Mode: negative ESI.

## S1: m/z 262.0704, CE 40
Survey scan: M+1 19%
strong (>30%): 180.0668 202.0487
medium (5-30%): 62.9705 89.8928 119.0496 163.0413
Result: Losses from the precursor: C2H4O2 to 202.0487. Tentative formulas, best first: C11H11F3NO3- 0.13. Observed at 1.8 min.

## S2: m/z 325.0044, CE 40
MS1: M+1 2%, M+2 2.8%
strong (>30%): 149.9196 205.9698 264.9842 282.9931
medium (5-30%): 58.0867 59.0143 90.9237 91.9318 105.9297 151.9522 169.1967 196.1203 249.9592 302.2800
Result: Likely inorganic or metal-containing ion. Observed at 1.8 min.

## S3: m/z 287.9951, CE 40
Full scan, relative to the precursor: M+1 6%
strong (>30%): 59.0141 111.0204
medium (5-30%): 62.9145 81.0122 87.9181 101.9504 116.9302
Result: Tentative formulas, best first: C8H8N3O5P2- 0.14. Observed at 1.8 min.

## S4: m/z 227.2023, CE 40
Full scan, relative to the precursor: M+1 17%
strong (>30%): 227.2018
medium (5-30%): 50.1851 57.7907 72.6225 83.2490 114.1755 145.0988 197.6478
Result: Ion formula probably C14H27O2-. This scan alone may not settle the call. Observed at 1.8 min.

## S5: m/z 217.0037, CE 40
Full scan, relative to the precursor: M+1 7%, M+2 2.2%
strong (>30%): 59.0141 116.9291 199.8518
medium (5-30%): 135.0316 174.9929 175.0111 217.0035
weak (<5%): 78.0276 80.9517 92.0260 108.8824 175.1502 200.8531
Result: Losses from the precursor: C2H2O to 174.9929. Observed at 1.8 min.

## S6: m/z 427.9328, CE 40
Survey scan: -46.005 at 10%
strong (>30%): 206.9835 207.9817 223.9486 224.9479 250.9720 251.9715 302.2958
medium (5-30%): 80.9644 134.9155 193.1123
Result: Likely inorganic or metal-containing ion. Observed at 1.9 min.

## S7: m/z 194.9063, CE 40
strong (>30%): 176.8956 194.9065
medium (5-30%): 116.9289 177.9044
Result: Likely inorganic or metal-containing ion. Observed at 1.9 min.

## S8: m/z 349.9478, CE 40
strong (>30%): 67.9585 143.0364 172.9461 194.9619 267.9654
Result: Likely inorganic or metal-containing ion. Observed at 1.9 min.

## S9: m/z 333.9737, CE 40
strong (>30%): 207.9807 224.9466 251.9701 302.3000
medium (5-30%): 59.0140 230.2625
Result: Likely inorganic or metal-containing ion. This scan alone may not settle the call. Observed at 1.9 min.

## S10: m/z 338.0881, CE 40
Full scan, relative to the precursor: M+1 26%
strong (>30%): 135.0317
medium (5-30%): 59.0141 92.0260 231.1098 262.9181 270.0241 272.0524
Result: Ion formula probably C14H11F3N5O2-. This scan alone may not settle the call. Observed at 1.9 min.
Peak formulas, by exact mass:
- 59.0141 C2H3O2-
- 135.0317 C5H3N4O-

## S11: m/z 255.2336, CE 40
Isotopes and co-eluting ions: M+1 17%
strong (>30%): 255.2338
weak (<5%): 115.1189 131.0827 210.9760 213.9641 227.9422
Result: Ion formula probably C16H31O2-. This scan alone may not settle the call. Observed at 1.9 min.

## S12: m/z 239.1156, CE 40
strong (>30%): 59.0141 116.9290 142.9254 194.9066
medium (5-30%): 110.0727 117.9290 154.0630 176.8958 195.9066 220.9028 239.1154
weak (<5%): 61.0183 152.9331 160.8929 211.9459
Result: Ion formula probably C10H15N4O3-. Much of the strong signal is not assigned to this ion. The spectrum may be mixed. Observed at 1.9 min.

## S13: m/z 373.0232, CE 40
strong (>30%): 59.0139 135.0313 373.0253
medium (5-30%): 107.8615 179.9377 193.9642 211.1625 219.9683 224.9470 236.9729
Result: Unassigned. The spectrum may be mixed. Observed at 1.9 min.

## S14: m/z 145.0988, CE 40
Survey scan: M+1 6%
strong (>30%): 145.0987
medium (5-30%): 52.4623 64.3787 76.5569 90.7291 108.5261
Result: Ion formula probably C6H13N2O2-. This scan alone may not settle the call. Observed at 1.9 min.

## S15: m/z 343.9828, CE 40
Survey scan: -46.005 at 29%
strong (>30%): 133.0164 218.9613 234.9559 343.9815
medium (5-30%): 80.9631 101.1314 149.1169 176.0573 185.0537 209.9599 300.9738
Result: Likely inorganic or metal-containing ion. Observed at 1.9 min.

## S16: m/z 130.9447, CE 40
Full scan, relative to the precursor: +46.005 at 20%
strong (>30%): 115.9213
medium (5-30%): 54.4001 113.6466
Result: Likely inorganic or metal-containing ion. This scan alone may not settle the call. Observed at 1.9 min.

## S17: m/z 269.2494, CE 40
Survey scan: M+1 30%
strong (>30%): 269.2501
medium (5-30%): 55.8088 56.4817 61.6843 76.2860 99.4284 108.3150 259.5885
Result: Ion formula probably C17H33O2-. This scan alone may not settle the call. Observed at 2.0 min.

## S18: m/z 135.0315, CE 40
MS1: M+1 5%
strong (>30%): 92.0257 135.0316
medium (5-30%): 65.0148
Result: The ion is C5H3N4O-. Class: Imidazopyrimidines. This scan alone may not settle the call. Observed at 2.0 min.
Peak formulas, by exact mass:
- 65.0148 C3HN2- loss of C2H2N2O
- 92.0257 C4H2N3- loss of HNCO
- 135.0316 precursor

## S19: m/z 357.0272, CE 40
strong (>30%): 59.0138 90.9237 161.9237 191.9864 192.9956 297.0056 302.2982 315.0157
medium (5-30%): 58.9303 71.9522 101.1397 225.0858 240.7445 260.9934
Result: Losses from the precursor: C2H2O to 315.0157, C2H4O2 to 297.0056. Observed at 2.0 min.

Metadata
Organism: Mus musculus
MS platform: Thermo Q Exactive HF hybrid Orbitrap
Preparation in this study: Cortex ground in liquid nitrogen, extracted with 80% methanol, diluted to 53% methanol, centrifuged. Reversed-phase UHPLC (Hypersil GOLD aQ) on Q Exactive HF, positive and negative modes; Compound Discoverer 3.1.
This injection: material: anterior cingulate cortex; genotype: Shank3b knockout; treatment: KO; chromatography: Reversed phase; Thermo Hypersil GOLD aQ (100 x 2.1mm,1.9um); sample source: Anterior Cingulate Cortex
Study: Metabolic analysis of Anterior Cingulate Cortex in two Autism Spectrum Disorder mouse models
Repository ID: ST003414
